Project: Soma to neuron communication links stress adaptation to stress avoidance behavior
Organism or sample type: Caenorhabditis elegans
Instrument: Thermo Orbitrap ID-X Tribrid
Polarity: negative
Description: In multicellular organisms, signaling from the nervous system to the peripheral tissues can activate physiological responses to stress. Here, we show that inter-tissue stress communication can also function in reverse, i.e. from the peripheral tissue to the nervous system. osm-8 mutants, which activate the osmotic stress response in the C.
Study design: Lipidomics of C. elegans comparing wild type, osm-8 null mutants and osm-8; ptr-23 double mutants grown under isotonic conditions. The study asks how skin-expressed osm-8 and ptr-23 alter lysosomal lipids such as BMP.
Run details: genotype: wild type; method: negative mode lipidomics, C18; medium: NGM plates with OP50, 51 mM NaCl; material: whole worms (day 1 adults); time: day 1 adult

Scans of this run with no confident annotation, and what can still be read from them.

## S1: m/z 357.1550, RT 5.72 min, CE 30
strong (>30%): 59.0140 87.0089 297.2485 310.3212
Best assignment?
Ion formula probably C17H25O8-. This scan alone may not settle the call. Estimated probability 0.83. The spectrum may be mixed.
Peak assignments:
- m/z 59.0140 C2H3O2-
- m/z 87.0089 C3H3O3-

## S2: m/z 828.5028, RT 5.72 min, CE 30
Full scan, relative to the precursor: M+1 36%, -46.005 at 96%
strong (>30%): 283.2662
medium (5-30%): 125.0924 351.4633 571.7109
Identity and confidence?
Ion formula probably C43H75NO12P-. Another ion of the same compound would help confirm this.

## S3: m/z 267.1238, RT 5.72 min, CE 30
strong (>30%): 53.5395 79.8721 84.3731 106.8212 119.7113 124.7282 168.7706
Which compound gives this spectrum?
Ion formula probably C14H19O5-. Another ion of the same compound would help confirm this. The spectrum may be mixed.

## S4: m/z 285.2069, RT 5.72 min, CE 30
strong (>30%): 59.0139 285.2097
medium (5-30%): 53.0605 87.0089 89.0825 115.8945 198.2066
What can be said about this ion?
Ion formula probably C16H29O4-. Estimated probability 0.81. The spectrum may be mixed.
Peak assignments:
- m/z 59.0139 C2H3O2-
- m/z 87.0089 C3H3O3-
- m/z 285.2097 C16H29O4- precursor

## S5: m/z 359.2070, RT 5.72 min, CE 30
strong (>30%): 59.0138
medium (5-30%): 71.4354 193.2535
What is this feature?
Composition C18H31O7-; not identified further. This scan alone may not settle the call. Estimated probability 0.95. The spectrum may be mixed.
Peak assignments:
- m/z 59.0138 C2H3O2-

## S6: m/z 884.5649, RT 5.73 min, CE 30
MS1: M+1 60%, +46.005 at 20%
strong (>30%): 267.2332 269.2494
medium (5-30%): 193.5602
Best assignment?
Ion formula probably C47H83NO12P-. Another ion of the same compound would help confirm this. Estimated probability 0.57.
Peak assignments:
- m/z 267.2332 C17H31O2-
- m/z 269.2494 C17H33O2-

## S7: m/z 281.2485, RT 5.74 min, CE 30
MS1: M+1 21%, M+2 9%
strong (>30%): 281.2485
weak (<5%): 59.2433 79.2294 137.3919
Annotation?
Ion formula probably C18H33O2-. This scan alone may not settle the call.

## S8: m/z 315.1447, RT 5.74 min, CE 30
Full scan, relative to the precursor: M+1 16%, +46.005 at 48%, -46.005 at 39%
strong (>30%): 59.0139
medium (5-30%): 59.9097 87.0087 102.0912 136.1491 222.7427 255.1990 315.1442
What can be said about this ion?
Ion formula probably C15H23O7-. This scan alone may not settle the call. Estimated probability 0.90.
Peak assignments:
- m/z 59.0139 C2H3O2-
- m/z 87.0087 C3H3O3-
- m/z 315.1442 C15H23O7- precursor

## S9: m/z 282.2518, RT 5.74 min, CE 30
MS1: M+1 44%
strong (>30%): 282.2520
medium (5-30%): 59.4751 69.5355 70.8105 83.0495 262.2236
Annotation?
Ion formula probably C18H33O2-. What was isolated is the M+1 isotope of that ion.

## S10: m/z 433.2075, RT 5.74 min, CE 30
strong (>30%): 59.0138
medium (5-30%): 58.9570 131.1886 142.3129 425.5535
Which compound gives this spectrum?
Composition C20H33O10-; not identified further. This scan alone may not settle the call. Estimated probability 0.96. The spectrum may be mixed.
Peak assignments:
- m/z 59.0138 C2H3O2-

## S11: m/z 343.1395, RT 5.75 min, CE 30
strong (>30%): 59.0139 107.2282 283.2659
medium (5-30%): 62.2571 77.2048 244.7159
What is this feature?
Composition C16H23O8-; not identified further. This scan alone may not settle the call. Much of the strong signal is not assigned to this ion. The spectrum may be mixed.

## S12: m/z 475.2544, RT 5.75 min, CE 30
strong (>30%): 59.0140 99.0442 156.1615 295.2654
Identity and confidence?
Composition C23H39O10-; not identified further. This scan alone may not settle the call. The spectrum may be mixed.

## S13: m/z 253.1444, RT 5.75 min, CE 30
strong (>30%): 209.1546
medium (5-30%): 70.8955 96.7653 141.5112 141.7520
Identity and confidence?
Ion C14H21O4-, likely [M-H]- of C14H22O4; structure open. This scan alone may not settle the call. Estimated probability 0.74. The spectrum may be mixed.
Peak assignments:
- m/z 209.1546 C13H21O2- loss of CO2
Chance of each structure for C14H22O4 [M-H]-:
- C=C1C(=O)OC(CCCCCCCC)C1C(=O)O: 0.25
- something else: 0.75

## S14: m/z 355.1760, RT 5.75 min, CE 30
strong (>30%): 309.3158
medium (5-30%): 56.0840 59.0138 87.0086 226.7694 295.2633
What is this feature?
Ion formula probably C18H27O7-. This scan alone may not settle the call. The spectrum may be mixed.

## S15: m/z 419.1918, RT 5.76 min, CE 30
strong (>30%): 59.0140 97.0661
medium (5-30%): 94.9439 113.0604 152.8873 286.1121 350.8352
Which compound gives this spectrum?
Composition C19H31O10-; not identified further. This scan alone may not settle the call. Estimated probability 0.91. The spectrum may be mixed.
Peak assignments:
- m/z 59.0140 C2H3O2-
- m/z 97.0661 C6H9O-
- m/z 113.0604 C6H9O2-

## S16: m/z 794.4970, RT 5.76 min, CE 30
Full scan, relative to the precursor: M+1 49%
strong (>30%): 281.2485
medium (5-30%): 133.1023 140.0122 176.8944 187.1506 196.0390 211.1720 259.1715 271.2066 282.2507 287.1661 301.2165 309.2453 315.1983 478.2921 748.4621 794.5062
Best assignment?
Tentatively CCCCCCCCC=CCCCCCCCC(=O)OC(COC(=O)CCCC=CCC1C=CC(=O)C1C=CC(O)CCCCC)COP(=O)(O)OCCN or a related isomer (C43H74NO10P, [M-H]-). Class: Glycerophospholipids. Estimated probability 0.51.
Peak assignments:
- m/z 133.1023 C10H13-
- m/z 140.0122 C2H7NO4P-
- m/z 271.2066 C19H27O-
- m/z 281.2485 C18H33O2-
- m/z 287.1661 C18H23O3-
- m/z 301.2165 C20H29O2-
- m/z 315.1983 C23H25N-•
- m/z 794.5062 C43H73NO10P- precursor
Chance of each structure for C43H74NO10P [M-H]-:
- CCCCCCCCC=CCCCCCCCC(=O)OCC(COP(=O)(O)OCCN)OC(=O)CCCC=CCC1C=CC(=O)C1C=CC(O)CCCCC: 0.18
- CCCCCCCCC=CCCCCCCCC(=O)OC(COC(=O)CCCC=CCC1C=CC(=O)C1C=CC(O)CCCCC)COP(=O)(O)OCCN: 0.05
- something else: 0.77
